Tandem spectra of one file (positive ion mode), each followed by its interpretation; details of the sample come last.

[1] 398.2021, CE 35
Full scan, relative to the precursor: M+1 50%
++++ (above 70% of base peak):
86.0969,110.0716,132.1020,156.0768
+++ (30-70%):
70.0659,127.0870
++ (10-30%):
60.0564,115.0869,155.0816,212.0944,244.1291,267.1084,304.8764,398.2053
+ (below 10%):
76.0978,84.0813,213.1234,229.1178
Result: Small ions: 156.0768 C6H10N3O2+, 155.0816 C7H11N2O2+, 132.1020 C6H14NO2+, 127.0870 C6H11N2O+, 115.0869 C5H11N2O+, 110.0716 C5H8N3+, 86.0969 C5H12N+, 84.0813 C5H10N+. Formula: undetermined. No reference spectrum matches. Observed at 5.6 min.

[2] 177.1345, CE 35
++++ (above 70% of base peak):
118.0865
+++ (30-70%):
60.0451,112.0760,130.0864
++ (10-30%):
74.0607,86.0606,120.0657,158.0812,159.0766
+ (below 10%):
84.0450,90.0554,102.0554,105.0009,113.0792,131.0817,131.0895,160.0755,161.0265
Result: Ion formula probably C6H17N4O2+. The spectrum may be mixed. Observed at 5.6 min.
Annotated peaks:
  60.0451 C2H6NO+
  74.0607 C3H8NO+
  84.0450 C4H6NO+ (loss of C2H11N3O)
  86.0606 C4H8NO+ (loss of C2H9N3O)
  90.0554 C3H8NO2+ (loss of C3H9N3)
  102.0554 C4H8NO2+ (loss of C2H9N3)
  118.0865 C5H12NO2+ (loss of CH5N3)
  131.0817 C5H11N2O2+ (loss of CH6N2)

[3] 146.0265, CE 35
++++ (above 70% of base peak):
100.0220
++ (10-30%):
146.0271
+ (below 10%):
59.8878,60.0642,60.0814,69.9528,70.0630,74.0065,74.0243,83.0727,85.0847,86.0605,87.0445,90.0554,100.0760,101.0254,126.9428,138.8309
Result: Ion formula probably C5H8NO2S+. The spectrum may be mixed. Observed at 5.6 min.
Annotated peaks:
  74.0065 C2H4NS+ (loss of C3H4O2)
  74.0243 C2H4NO2+ (loss of C3H4S)
  87.0445 C4H7O2+ (loss of CHNS)
  100.0220 C4H6NS+ (loss of CH2O2)
  146.0271 C5H8NO2S+ precursor

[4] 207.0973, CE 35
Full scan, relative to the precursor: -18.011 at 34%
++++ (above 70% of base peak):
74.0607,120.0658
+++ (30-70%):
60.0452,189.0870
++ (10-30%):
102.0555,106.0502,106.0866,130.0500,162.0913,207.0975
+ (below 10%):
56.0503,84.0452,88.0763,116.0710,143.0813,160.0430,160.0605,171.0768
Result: Likely Serinylthreonine, CC(O)C(NC(=O)C(N)CO)C(=O)O or a close isomer (C7H14N2O5, [M+H]+). Class: Carboxylic acids and derivatives. Observed at 5.7 min.
Annotated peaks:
  56.0503 C3H6N+
  60.0452 C2H6NO+
  74.0607 C3H8NO+
  84.0452 C4H6NO+
  102.0555 C4H8NO2+
  106.0502 C3H8NO3+
  106.0866 C4H12NO2+
  116.0710 C5H10NO2+ (loss of C2H5NO3)
  120.0658 C4H10NO3+ (loss of C3H5NO2)
  130.0500 C5H8NO3+ (loss of C2H7NO2)
  189.0870 C7H13N2O4+ (loss of H2O)
  207.0975 C7H15N2O5+ precursor
Chance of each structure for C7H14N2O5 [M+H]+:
  Serinylthreonine, CC(O)C(NC(=O)C(N)CO)C(=O)O, p=0.70
  none of these, p=0.30

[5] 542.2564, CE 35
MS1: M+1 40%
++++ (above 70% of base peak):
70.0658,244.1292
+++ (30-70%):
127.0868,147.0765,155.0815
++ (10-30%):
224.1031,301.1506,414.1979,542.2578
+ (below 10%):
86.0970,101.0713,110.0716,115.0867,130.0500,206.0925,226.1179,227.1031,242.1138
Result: C22H36N7O9+; most likely C22H35N7O9 as [M+H]+. No structure assigned. Class: Polypeptides. A better scan would help confirm this. Observed at 5.7 min.
Annotated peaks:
  70.0658 C4H8N+
  86.0970 C5H12N+
  101.0713 C4H9N2O+
  110.0716 C5H8N3+
  115.0867 C5H11N2O+
  127.0868 C6H11N2O+
  130.0500 C5H8NO3+
  147.0765 C5H11N2O3+
  155.0815 C7H11N2O2+
  206.0925 C10H12N3O2+
  224.1031 C10H14N3O3+
  227.1031 C10H15N2O4+
  242.1138 C10H16N3O4+
  244.1292 C10H18N3O4+
  414.1979 C17H28N5O7+
  542.2578 C22H36N7O9+ precursor

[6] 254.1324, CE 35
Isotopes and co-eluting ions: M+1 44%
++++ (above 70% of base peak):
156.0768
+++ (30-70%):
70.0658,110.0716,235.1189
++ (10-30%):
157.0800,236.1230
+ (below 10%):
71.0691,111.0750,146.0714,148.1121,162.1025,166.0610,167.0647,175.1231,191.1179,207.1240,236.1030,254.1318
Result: C11H17N4O3+; most likely C11H16N4O3 as [M+H]+. No structure assigned. The selected precursor is its M+1 isotope peak. Observed at 5.7 min.

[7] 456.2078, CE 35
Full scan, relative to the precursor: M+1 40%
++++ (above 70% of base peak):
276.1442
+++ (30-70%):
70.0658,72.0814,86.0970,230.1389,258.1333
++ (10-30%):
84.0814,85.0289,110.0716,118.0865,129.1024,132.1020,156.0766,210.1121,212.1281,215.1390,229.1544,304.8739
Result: C18H34NO12+; most likely C18H33NO12 as [M+H]+. No structure assigned. Observed at 5.8 min.
Annotated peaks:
  70.0658 C4H8N+
  72.0814 C4H10N+
  84.0814 C5H10N+
  85.0289 C4H5O2+
  86.0970 C5H12N+
  118.0865 C5H12NO2+
  132.1020 C6H14NO2+
  210.1121 C11H16NO3+
  212.1281 C11H18NO3+
  230.1389 C11H20NO4+
  258.1333 C12H20NO5+
  276.1442 C12H22NO6+

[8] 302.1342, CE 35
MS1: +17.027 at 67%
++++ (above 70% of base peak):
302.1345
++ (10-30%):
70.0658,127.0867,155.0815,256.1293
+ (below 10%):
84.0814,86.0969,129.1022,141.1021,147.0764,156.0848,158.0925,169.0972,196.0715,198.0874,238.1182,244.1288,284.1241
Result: Tentatively Glypromate, NCC(=O)N1CCCC1C(=O)NC(CCC(=O)O)C(=O)O or a related isomer (C12H19N3O6, [M+H]+). Observed at 5.8 min.
Annotated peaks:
  70.0658 C4H8N+
  84.0814 C5H10N+
  86.0969 C5H12N+
  127.0867 C6H11N2O+
  129.1022 C6H13N2O+
  141.1021 C7H13N2O+
  147.0764 C5H11N2O3+
  155.0815 C7H11N2O2+
  158.0925 C6H12N3O2+
  169.0972 C8H13N2O2+
  196.0715 C8H10N3O3+
  198.0874 C8H12N3O3+
  244.1288 C10H18N3O4+ (loss of C2H2O2)
  256.1293 C11H18N3O4+ (loss of CH2O2)
  284.1241 C12H18N3O5+ (loss of H2O)
  302.1345 C12H20N3O6+ precursor
Chance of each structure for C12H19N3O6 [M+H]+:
  Glypromate, NCC(=O)N1CCCC1C(=O)NC(CCC(=O)O)C(=O)O, p=0.67
  Pro-Gly-Glu, O=C(O)CCC(NC(=O)CNC(=O)C1CCCN1)C(=O)O, p=0.03
  none of these, p=0.30

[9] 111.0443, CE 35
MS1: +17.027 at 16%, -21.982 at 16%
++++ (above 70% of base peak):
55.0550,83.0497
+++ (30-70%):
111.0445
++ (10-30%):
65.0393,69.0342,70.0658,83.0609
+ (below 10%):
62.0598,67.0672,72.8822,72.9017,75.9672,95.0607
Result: Neutral losses: CO to 83.0497, C2H2O to 69.0342, CH2O2 to 65.0393. Small ions: 83.0497 C5H7O+, 69.0342 C4H5O+, 62.0598 C2H8NO+. Formula: undetermined. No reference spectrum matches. Observed at 5.8 min.

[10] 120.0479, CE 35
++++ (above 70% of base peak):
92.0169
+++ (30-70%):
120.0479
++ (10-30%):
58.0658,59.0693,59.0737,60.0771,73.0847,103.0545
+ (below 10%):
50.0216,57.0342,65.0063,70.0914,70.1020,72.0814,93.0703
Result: Neutral losses: C2H4 to 92.0169. Small ions: 72.0814 C4H10N+. Formula: undetermined. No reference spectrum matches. The spectrum may be mixed. Observed at 5.9 min.

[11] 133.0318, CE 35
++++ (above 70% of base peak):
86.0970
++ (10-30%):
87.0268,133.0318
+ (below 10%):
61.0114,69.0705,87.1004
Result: Small ions: 69.0705 C5H9+. Formula: undetermined. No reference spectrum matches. The spectrum may be mixed. Observed at 6.0 min.

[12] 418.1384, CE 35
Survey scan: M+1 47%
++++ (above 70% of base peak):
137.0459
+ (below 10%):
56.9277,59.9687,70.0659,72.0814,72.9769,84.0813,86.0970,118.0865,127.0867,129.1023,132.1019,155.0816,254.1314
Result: Small ions: 137.0459 C5H5N4O+, 129.1023 C6H13N2O+, 86.0970 C5H12N+. Formula: undetermined. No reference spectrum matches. Observed at 6.0 min.

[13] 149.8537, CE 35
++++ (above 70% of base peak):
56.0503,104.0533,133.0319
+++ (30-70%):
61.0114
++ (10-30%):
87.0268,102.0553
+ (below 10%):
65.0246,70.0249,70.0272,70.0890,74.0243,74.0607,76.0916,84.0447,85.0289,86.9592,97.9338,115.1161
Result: Formula: undetermined. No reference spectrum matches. The spectrum may be mixed. Observed at 6.0 min.

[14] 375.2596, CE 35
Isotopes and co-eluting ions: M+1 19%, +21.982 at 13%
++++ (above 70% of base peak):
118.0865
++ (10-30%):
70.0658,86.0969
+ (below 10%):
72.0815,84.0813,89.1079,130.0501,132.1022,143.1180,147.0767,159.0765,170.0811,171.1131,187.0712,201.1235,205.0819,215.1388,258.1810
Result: Ion formula probably C17H35N4O5+. Observed at 6.0 min.
Annotated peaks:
  70.0658 C4H8N+
  72.0815 C4H10N+
  84.0813 C5H10N+
  86.0969 C5H12N+
  89.1079 C4H13N2+
  118.0865 C5H12NO2+
  132.1022 C6H14NO2+
  143.1180 C7H15N2O+
  147.0767 C5H11N2O3+
  159.0765 C6H11N2O3+
  187.0712 C7H11N2O4+
  205.0819 C7H13N2O5+
  215.1388 C10H19N2O3+
  258.1810 C12H24N3O3+

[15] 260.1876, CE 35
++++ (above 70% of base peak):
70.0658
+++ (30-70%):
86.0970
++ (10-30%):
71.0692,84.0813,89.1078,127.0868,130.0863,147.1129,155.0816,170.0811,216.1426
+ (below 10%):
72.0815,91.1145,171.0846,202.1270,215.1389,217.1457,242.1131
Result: Small ions: 130.0863 C6H12NO2+, 89.1078 C4H13N2+, 86.0970 C5H12N+, 84.0813 C5H10N+, 72.0815 C4H10N+, 70.0658 C4H8N+. Formula: undetermined. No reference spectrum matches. The spectrum may be mixed. Observed at 6.0 min.

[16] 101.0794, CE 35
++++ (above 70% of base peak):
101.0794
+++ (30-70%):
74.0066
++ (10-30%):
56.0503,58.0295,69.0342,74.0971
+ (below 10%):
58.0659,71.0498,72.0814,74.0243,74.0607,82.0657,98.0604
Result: Formula: undetermined. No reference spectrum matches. Observed at 6.0 min.

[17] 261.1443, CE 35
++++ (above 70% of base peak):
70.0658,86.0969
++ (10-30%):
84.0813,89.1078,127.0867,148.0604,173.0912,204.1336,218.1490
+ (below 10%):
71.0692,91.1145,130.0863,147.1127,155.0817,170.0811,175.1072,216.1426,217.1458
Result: C11H21N2O5+; most likely C11H20N2O5 as [M+H]+. No structure assigned. Class: Carboxylic acids and derivatives. The spectrum may be mixed. Observed at 6.1 min.
Annotated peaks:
  70.0658 C4H8N+
  84.0813 C5H10N+
  86.0969 C5H12N+
  89.1078 C4H13N2+
  127.0867 C6H11N2O+
  130.0863 C6H12NO2+
  147.1127 C6H15N2O2+
  148.0604 C5H10NO4+
  155.0817 C7H11N2O2+
  170.0811 C8H12NO3+ (loss of C3H9NO2)
  175.1072 C7H15N2O3+ (loss of C4H6O2)

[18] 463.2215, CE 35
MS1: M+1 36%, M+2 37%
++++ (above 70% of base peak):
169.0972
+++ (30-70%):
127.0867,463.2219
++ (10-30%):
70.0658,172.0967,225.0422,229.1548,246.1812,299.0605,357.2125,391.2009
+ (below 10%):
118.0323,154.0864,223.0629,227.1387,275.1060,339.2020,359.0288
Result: Small ions: 169.0972 C8H13N2O2+, 154.0864 C8H12NO2+, 127.0867 C6H11N2O+, 70.0658 C4H8N+. Formula: undetermined. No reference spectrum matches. Observed at 6.1 min.

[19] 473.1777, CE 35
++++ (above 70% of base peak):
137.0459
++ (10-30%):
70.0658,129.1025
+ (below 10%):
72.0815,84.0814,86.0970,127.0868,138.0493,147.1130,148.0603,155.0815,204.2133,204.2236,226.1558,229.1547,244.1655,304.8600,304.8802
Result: Small ions: 147.1130 C6H15N2O2+, 137.0459 C5H5N4O+, 129.1025 C6H13N2O+, 127.0868 C6H11N2O+, 86.0970 C5H12N+, 84.0814 C5H10N+, 70.0658 C4H8N+. Formula candidates: C21H25N6O7+, score 0.10. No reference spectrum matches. Observed at 6.2 min.

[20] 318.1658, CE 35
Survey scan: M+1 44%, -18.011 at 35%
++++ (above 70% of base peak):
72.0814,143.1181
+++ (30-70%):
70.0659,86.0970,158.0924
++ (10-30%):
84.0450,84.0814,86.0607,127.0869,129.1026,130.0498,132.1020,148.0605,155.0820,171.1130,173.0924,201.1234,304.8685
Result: Small ions: 173.0924 C7H13N2O3+, 171.1130 C8H15N2O2+, 158.0924 C6H12N3O2+, 155.0820 C7H11N2O2+, 143.1181 C7H15N2O+, 132.1020 C6H14NO2+, 130.0498 C5H8NO3+, 129.1026 C6H13N2O+, 127.0869 C6H11N2O+, 86.0970 C5H12N+, 86.0607 C4H8NO+, 84.0814 C5H10N+, 84.0450 C4H6NO+, 72.0814 C4H10N+. Formula: undetermined. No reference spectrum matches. Observed at 6.2 min.

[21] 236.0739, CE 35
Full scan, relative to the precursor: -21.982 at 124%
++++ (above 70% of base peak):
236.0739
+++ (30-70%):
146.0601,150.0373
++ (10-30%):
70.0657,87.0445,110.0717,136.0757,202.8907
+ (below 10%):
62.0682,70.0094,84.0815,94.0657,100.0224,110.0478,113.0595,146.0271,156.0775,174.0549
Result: C12H14NO2S+; most likely C12H13NO2S as [M+H]+. No structure assigned. Observed at 6.2 min.
Annotated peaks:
  70.0657 C4H8N+
  84.0815 C5H10N+
  87.0445 C4H7O2+
  94.0657 C6H8N+
  100.0224 C4H6NS+
  113.0595 C6H9O2+
  136.0757 C8H10NO+ (loss of C4H4OS)
  146.0271 C5H8NO2S+ (loss of C7H6)
  146.0601 C9H8NO+ (loss of C3H6OS)
  150.0373 C8H8NS+ (loss of C4H6O2)
  174.0549 C10H8NO2+ (loss of C2H6S)
  236.0739 C12H14NO2S+ precursor
Chance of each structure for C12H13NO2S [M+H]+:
  carboxin, CC1=C(C(=O)Nc2ccccc2)SCCO1, p=0.11
  none of these, p=0.89

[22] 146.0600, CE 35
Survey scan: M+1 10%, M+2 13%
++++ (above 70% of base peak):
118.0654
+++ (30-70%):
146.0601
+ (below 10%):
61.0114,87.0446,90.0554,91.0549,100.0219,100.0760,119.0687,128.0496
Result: Composition C9H8NO+; not identified further. A better scan would help confirm this. Observed at 6.3 min.
Annotated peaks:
  91.0549 C7H7+ (loss of C2HNO)
  118.0654 C8H8N+ (loss of CO)
  146.0601 C9H8NO+ precursor

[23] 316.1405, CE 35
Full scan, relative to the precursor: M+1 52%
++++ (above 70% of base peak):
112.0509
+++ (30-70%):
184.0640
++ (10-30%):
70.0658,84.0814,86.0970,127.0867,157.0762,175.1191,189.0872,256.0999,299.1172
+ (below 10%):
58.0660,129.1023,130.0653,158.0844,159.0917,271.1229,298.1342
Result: Small ions: 159.0917 C10H11N2+, 157.0762 C10H9N2+, 130.0653 C9H8N+, 129.1023 C6H13N2O+, 127.0867 C6H11N2O+, 112.0509 C4H6N3O+, 86.0970 C5H12N+, 84.0814 C5H10N+, 70.0658 C4H8N+. Formula: undetermined. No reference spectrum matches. Observed at 6.3 min.

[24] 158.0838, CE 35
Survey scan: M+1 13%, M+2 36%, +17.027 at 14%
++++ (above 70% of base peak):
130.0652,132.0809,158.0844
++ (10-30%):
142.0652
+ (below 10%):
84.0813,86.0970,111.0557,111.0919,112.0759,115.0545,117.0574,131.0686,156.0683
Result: Small ions: 142.0652 C10H8N+, 130.0652 C9H8N+. Formula: undetermined. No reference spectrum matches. Observed at 6.4 min.

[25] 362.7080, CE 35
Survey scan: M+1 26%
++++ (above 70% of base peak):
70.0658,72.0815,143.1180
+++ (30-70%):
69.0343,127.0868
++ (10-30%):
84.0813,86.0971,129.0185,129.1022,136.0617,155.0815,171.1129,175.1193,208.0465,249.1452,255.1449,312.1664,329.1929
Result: Small ions: 155.0815 C7H11N2O2+, 143.1180 C7H15N2O+, 136.0617 C5H6N5+, 129.1022 C6H13N2O+, 129.0185 C5H5O4+, 127.0868 C6H11N2O+, 86.0971 C5H12N+, 84.0813 C5H10N+, 72.0815 C4H10N+, 70.0658 C4H8N+. Formula: undetermined. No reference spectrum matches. Observed at 6.4 min.

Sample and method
Sample origin: Bacteroides fragilis
Acquired on: Thermo Q-Exactive HF
Treatment: 13C-labelled inulin tracer
Time: 24 h
Strain: ATCC 25285
Material: microbial cells
Method: HILIC-HRMS
Sample: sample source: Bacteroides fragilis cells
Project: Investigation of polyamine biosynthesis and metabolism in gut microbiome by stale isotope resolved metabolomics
